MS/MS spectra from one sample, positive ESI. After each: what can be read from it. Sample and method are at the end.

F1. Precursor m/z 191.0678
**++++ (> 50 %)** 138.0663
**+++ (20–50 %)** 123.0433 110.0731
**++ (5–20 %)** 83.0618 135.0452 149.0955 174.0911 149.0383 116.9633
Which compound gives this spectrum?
Low-mass fragments fit 138.0663 C6H8N3O+. tR 208 s.

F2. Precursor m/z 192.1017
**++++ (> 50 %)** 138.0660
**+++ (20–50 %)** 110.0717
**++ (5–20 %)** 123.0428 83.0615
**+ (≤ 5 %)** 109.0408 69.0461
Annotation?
Best ion formula, uncertain: C11H14NO2+. The call may need more than this one scan. tR 246 s.

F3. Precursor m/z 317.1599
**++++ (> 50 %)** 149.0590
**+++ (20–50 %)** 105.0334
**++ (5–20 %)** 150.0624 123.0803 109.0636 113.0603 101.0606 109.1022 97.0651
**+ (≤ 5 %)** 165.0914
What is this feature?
Low-mass fragments fit 123.0803 C8H11O+, 97.0651 C6H9O+. tR 264 s.

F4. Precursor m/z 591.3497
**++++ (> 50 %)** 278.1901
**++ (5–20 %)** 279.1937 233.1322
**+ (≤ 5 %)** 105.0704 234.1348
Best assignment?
No annotation. tR 275 s.

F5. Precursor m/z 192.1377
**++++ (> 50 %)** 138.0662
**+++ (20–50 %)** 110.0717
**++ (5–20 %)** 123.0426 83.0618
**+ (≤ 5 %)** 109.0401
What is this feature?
Best ion formula, uncertain: C12H18NO+. Much of the strong signal is not assigned to this ion. tR 285 s.

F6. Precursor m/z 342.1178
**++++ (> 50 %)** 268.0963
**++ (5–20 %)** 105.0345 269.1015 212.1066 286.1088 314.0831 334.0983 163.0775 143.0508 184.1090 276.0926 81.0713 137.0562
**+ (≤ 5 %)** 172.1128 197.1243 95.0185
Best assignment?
Best ion formula, uncertain: C15H20NO8+. The call may need more than this one scan. tR 336 s.

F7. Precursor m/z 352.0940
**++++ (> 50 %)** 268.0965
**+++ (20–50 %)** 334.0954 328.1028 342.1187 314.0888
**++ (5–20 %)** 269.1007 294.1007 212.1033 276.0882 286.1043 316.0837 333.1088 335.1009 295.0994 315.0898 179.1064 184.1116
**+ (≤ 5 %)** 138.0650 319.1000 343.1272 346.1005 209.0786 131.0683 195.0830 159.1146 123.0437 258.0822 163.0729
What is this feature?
[M+K]+ of C18H19NO4, probably Coumarin 314, CCOC(=O)c1cc2cc3c4c(c2oc1=O)CCCN4CCC3. tR 337 s.

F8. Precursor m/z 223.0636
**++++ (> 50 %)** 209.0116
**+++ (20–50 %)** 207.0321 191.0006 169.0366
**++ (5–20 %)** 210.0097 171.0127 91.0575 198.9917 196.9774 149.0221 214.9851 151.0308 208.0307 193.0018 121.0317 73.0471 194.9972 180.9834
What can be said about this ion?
Reads as metal adduct ion. tR 366 s.

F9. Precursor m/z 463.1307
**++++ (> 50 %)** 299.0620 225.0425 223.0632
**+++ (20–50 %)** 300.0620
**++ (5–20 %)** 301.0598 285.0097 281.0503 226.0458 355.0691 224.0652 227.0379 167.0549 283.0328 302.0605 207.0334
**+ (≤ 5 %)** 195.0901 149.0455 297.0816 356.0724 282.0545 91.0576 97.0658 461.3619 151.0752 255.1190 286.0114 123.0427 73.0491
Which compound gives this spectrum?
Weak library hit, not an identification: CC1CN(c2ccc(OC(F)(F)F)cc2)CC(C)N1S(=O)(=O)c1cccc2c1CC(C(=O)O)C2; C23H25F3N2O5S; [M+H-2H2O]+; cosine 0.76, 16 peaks. tR 464 s.

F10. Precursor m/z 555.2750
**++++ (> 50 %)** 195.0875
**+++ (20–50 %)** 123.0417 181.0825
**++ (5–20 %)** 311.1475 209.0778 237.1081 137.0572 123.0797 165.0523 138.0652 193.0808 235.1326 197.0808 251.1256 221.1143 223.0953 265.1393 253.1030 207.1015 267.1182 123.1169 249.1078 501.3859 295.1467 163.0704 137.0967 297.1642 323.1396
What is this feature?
Low-mass fragments fit 123.1169 C9H15+. tR 492 s.

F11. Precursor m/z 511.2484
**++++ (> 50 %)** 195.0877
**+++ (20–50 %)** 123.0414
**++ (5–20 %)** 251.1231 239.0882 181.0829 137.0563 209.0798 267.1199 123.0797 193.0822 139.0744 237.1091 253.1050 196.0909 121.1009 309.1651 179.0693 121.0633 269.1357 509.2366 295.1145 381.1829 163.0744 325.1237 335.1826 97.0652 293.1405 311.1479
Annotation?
Low-mass fragments fit 121.1009 C9H13+, 97.0652 C6H9O+. tR 494 s.

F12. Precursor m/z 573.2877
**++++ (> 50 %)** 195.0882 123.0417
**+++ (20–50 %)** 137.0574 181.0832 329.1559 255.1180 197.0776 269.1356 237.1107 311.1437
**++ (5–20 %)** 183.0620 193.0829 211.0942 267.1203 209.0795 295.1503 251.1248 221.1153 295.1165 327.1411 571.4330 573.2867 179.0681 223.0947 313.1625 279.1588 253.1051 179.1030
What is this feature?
No confident match or formula. tR 529 s.

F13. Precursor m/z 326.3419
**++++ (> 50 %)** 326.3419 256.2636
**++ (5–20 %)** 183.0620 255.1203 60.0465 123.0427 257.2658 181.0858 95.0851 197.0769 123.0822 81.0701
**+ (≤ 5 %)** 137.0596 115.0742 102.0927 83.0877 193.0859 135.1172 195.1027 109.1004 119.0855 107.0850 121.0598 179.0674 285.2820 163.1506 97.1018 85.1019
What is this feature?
Ion C21H44NO+, likely [M+H]+ of C21H43NO; structure open. tR 538 s.

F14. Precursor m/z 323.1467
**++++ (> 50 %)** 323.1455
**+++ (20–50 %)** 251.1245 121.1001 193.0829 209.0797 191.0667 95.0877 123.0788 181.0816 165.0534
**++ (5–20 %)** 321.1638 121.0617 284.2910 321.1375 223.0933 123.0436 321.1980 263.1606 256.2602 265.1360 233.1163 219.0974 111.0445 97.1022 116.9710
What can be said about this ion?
Best ion formula, uncertain: C15H24NaO6+. The call may need more than this one scan. tR 553 s.

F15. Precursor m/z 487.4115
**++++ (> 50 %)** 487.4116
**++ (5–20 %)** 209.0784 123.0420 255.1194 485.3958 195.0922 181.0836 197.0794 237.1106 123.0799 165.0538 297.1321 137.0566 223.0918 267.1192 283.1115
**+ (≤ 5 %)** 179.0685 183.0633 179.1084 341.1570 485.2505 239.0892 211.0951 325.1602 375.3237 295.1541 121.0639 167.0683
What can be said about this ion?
Unassigned. tR 563 s.

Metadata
Acquired on: maXis
Preparation in this study: C18 reversed-phase UHPLC with Bruker maXis Impact, positive polarity LC-MS/MS.
Material: standard mix
Run type: standard
Data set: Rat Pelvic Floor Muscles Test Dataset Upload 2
Tags: rat, pelvic floor muscles, pregnancy
